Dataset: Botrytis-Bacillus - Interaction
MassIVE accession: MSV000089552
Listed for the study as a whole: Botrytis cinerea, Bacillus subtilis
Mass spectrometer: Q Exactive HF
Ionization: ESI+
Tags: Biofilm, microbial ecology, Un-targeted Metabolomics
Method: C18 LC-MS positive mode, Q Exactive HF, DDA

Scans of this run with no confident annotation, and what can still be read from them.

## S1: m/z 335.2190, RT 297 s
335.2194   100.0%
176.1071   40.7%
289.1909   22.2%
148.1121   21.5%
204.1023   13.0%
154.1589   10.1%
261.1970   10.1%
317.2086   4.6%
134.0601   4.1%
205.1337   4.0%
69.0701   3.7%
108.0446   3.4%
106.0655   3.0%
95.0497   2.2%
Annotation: Neutral losses: H2O to 317.2086. By mass alone: 154.1589 C10H20N+, 148.1121 C10H14N+, 108.0446 C6H6NO+, 106.0655 C7H8N+, 95.0497 C6H7O+, 69.0701 C5H9+.

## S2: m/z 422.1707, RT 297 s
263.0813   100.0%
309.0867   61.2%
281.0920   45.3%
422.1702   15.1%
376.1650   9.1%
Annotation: C23H24N3O5+; most likely C23H23N3O5 as [M+H]+. No structure assigned. Estimated probability 0.88.
Structure candidates for C23H23N3O5 [M+H]+, most likely first: CC(C)CC(NC(=O)c1cc2c([nH]c3ccccc32)c(-c2ccc(CO)o2)n1)C(=O)O (in silico), p=0.11; CCC(C)C(NC(=O)c1cc2c([nH]c3ccccc32)c(-c2ccc(CO)o2)n1)C(=O)O (in silico), p=0.08; other, p=0.81
Assigned peaks: 263.0813 C16H11N2O2+; 281.0920 C16H13N2O3+; 309.0867 C17H13N2O4+; 422.1702 C23H24N3O5+ precursor

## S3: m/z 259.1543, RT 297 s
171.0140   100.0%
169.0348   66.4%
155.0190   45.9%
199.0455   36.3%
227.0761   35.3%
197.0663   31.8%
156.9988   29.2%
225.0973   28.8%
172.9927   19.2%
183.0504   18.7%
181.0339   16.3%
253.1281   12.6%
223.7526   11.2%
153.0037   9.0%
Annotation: Best ion formula, uncertain: C13H23O5+. This ion alone may not settle the call. Much of the strong signal is not assigned to this ion.

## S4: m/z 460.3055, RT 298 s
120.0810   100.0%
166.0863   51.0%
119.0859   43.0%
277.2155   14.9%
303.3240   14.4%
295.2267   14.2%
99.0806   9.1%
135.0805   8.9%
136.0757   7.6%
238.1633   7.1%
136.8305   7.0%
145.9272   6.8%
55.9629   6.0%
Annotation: C27H42NO5+; most likely C27H41NO5 as [M+H]+. No structure assigned. Class: Carboxylic acids and derivatives. Estimated probability 0.76.
Assigned peaks: 99.0806 C6H11O+; 119.0859 C9H11+; 120.0810 C8H10N+; 135.0805 C9H11O+; 136.0757 C8H10NO+; 166.0863 C9H12NO2+; 295.2267 C18H31O3+

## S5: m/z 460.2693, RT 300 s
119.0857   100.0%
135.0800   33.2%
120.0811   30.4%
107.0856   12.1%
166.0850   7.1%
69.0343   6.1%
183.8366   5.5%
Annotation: Best ion formula, uncertain: C26H38NO6+. Estimated probability 0.72.
Assigned peaks: 69.0343 C4H5O+; 107.0856 C8H11+; 119.0857 C9H11+; 135.0800 C9H11O+

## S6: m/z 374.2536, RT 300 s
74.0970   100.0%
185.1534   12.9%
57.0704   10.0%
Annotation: C19H36NO6+; most likely C19H35NO6 as [M+H]+. No structure assigned. This scan alone may not settle the call. Estimated probability 0.91.
Assigned peaks: 57.0704 C4H9+; 74.0970 C4H12N+; 185.1534 C11H21O2+

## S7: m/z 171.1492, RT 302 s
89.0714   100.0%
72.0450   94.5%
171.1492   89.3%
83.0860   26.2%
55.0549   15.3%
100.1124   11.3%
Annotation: C9H19N2O+; most likely C9H18N2O as [M+H]+. No structure assigned. Estimated probability 0.90.
Structure candidates for C9H18N2O [M+H]+, most likely first: 3-Cyclohexyl-1,1-dimethylurea, CN(C)C(=O)NC1CCCCC1, p=0.28; other, p=0.72
Assigned peaks: 55.0549 C4H7+; 72.0450 C3H6NO+; 83.0860 C6H11+; 89.0714 C3H9N2O+; 100.1124 C6H14N+; 171.1492 C9H19N2O+ precursor

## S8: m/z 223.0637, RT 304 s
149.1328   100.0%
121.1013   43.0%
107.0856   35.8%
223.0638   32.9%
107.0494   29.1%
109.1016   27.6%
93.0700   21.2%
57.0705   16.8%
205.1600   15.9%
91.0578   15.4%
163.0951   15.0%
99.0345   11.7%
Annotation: Reads as metal adduct ion. This scan alone may not settle the call. Estimated probability 0.82.

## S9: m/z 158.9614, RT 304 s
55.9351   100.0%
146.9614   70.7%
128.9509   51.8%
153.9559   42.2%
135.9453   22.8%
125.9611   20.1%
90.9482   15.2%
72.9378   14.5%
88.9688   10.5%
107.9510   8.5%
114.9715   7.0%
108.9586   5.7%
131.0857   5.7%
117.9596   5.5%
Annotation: Reads as inorganic or metal-containing ion. Estimated probability 0.80.

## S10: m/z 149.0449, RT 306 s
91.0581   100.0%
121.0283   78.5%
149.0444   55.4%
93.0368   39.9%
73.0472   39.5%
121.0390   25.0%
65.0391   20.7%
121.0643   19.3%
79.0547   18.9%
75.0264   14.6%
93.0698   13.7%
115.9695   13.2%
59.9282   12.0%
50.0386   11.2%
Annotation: By mass alone: 79.0547 C6H7+.

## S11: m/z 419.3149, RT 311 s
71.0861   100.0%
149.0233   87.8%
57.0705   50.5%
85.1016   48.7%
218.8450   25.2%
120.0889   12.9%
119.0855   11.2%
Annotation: C26H43O4+; most likely C26H42O4 as [M+H]+. No structure assigned. Class: Benzene and substituted derivatives. Estimated probability 0.96.
Structure candidates for C26H42O4 [M+H]+, most likely first: Diisononyl phthalate, CC(C)CCCCCCOC(=O)c1ccccc1C(=O)OCCCCCCC(C)C, p=0.30; Bis(3,5,5-trimethylhexyl) phthalate, CC(CCOC(=O)c1ccccc1C(=O)OCCC(C)CC(C)(C)C)CC(C)(C)C, p=0.05; bis(2,4-dimethylheptyl) benzene-1,2-dicarboxylate, CCCC(C)CC(C)COC(=O)c1ccccc1C(=O)OCC(C)CC(C)CCC, p=0.03; other, p=0.62
Assigned peaks: 57.0705 C4H9+; 71.0861 C5H11+; 85.1016 C6H13+; 119.0855 C9H11+; 149.0233 C8H5O3+

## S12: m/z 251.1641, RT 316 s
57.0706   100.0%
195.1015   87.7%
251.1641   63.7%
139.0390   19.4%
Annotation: [M+H]+ of C15H22O3, probably 3,5-Di-Tert-Butyl-4-Hydroxybenzoic Acid, CC(C)(C)c1cc(C(=O)O)cc(C(C)(C)C)c1O. Class: Benzene and substituted derivatives. Estimated probability 0.71.
Structure candidates for C15H22O3 [M+H]+, most likely first: 3,5-Di-Tert-Butyl-4-Hydroxybenzoic Acid, CC(C)(C)c1cc(C(=O)O)cc(C(C)(C)C)c1O, p=0.71; other, p=0.29
Assigned peaks: 57.0706 C4H9+ from *C(C)(C)C; 139.0390 C7H7O3+; 195.1015 C11H15O3+ from *c1cc(C(=O)O)cc(C(C)(C)C)c1O; 251.1641 C15H23O3+ precursor

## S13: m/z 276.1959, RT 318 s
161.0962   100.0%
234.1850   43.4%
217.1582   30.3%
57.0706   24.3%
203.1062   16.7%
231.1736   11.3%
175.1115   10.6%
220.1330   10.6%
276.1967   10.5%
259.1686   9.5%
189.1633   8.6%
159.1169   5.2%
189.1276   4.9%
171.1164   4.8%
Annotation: C17H26NO2+; most likely C17H25NO2 as [M+H]+. No structure assigned. Estimated probability 0.74.
Assigned peaks: 57.0706 C4H9+; 159.1169 C12H15+; 161.0962 C11H13O+; 171.1164 C13H15+; 175.1115 C12H15O+; 189.1276 C13H17O+; 189.1633 C14H21+; 203.1062 C13H15O2+; 217.1582 C15H21O+; 220.1330 C13H18NO2+; 234.1850 C15H24NO+; 276.1967 C17H26NO2+ precursor

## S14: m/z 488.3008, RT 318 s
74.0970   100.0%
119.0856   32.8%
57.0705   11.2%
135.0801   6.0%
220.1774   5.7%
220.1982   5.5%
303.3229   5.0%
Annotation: Best ion formula, uncertain: C28H42NO6+. This scan alone may not settle the call. Estimated probability 0.84.
Assigned peaks: 57.0705 C4H9+; 74.0970 C4H12N+; 119.0856 C9H11+; 135.0801 C9H11O+

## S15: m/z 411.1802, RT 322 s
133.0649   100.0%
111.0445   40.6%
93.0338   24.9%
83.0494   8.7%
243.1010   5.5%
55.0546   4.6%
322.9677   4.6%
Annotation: C24H27O6+; most likely C24H26O6 as [M+H]+. No structure assigned. Estimated probability 0.75.
Structure candidates for C24H26O6 [M+H]+, most likely first: CCc1ccc(C(=O)OC2COC3C(OC(=O)c4ccc(CC)cc4)COC23)cc1, p=0.49; other, p=0.51
Assigned peaks: 55.0546 C4H7+; 83.0494 C5H7O+; 93.0338 C6H5O+; 111.0445 C6H7O2+; 133.0649 C9H9O+

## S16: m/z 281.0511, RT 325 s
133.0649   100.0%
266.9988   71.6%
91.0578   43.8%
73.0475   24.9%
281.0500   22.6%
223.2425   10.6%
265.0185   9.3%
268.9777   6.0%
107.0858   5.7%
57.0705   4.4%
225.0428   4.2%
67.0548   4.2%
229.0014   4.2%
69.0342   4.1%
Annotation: Reads as siloxane background ion. Estimated probability 0.95.

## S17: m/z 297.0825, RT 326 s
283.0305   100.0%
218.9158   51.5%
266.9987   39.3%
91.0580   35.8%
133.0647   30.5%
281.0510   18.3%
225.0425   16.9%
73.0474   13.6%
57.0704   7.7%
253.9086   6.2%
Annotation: Reads as metal adduct ion. Estimated probability 0.52.

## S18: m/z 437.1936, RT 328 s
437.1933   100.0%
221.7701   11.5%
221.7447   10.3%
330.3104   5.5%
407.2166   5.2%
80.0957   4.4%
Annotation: Best ion formula, uncertain: C24H30NaO6+. This scan alone may not settle the call.

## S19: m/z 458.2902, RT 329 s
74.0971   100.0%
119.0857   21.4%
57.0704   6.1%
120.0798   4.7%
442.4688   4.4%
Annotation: C27H40NO5+; most likely C27H39NO5 as [M+H]+. No structure assigned. This scan alone may not settle the call. Estimated probability 0.75.
Structure candidates for C27H39NO5 [M+H]+, most likely first: CCN(CC)Cc1cc(C2CCC3(CC2)OOC2(OO3)C3CC4CC(C3)CC2C4)ccc1O, p=0.30; other, p=0.70
Assigned peaks: 57.0704 C4H9+; 74.0971 C4H12N+; 119.0857 C9H11+

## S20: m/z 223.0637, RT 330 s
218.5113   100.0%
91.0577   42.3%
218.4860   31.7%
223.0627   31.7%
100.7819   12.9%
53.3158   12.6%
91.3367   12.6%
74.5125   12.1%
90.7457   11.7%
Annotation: Reads as metal adduct ion. This scan alone may not settle the call. Estimated probability 0.82.

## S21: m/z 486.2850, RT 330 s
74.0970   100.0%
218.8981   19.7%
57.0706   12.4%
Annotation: Ranked ion formulas (unconfirmed): C28H40NO6+ (40% of fragment height). By mass alone: 74.0970 C4H12N+.

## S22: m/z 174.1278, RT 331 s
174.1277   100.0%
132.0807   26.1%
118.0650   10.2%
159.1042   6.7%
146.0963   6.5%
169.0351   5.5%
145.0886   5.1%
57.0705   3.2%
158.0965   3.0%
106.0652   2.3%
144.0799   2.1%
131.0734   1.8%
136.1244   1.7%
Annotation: [M+H]+ of C12H15N, probably 2,2,4-Trimethyl-1,2-dihydroquinoline, CC1=CC(C)(C)Nc2ccccc21. Class: Quinolines and derivatives. Estimated probability 0.86.
Structure candidates for C12H15N [M+H]+, most likely first: 2,2,4-Trimethyl-1,2-dihydroquinoline, CC1=CC(C)(C)Nc2ccccc21, p=0.86; other, p=0.14
Assigned peaks: 57.0705 C4H9+; 106.0652 C7H8N+; 118.0650 C8H8N+; 132.0807 C9H10N+; 145.0886 C10H11N+•; 146.0963 C10H12N+; 158.0965 C11H12N+; 159.1042 C11H13N+•; 174.1277 C12H16N+ precursor

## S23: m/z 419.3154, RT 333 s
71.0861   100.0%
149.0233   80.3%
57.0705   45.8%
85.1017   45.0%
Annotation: C26H43O4+; most likely C26H42O4 as [M+H]+. No structure assigned. Estimated probability 0.98.
Structure candidates for C26H42O4 [M+H]+, most likely first: Diisononyl phthalate, CC(C)CCCCCCOC(=O)c1ccccc1C(=O)OCCCCCCC(C)C, p=0.30; Bis(3,5,5-trimethylhexyl) phthalate, CC(CCOC(=O)c1ccccc1C(=O)OCCC(C)CC(C)(C)C)CC(C)(C)C, p=0.05; bis(2,4-dimethylheptyl) benzene-1,2-dicarboxylate, CCCC(C)CC(C)COC(=O)c1ccccc1C(=O)OCC(C)CC(C)CCC, p=0.03; other, p=0.62
Assigned peaks: 57.0705 C4H9+; 71.0861 C5H11+; 85.1017 C6H13+; 149.0233 C8H5O3+

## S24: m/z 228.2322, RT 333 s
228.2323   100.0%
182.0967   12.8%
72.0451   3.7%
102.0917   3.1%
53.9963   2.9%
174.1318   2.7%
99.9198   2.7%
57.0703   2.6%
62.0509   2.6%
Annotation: Best ion formula, uncertain: C14H30NO+.

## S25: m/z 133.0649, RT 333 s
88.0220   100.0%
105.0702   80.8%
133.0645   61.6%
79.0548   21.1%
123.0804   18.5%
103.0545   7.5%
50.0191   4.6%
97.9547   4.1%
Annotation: Composition C9H9O+; not identified further.

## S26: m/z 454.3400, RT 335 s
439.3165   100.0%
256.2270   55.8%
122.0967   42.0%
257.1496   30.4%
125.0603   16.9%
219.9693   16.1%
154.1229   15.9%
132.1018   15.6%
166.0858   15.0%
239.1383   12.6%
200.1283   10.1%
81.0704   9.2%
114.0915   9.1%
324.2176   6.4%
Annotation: By mass alone: 154.1229 C9H16NO+, 132.1018 C6H14NO2+, 125.0603 C7H9O2+, 122.0967 C8H12N+, 114.0915 C6H12NO+, 81.0704 C6H9+.

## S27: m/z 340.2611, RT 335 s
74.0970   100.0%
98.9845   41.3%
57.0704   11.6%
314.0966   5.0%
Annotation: By mass alone: 74.0970 C4H12N+, 57.0704 C4H9+.

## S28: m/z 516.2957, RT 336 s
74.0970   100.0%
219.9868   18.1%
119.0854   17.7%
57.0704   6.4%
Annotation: Best ion formula, uncertain: C29H42NO7+. This ion alone may not settle the call. Estimated probability 0.71.
Assigned peaks: 57.0704 C4H9+; 119.0854 C9H11+

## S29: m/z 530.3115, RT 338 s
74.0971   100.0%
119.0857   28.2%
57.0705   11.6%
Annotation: Ranked ion formulas (unconfirmed): C30H44NO7+ (55% of fragment height). Under C30H44NO7+: assigned ions: 119.0857 C9H11+, 74.0971 C4H12N+, 57.0705 C4H9+.
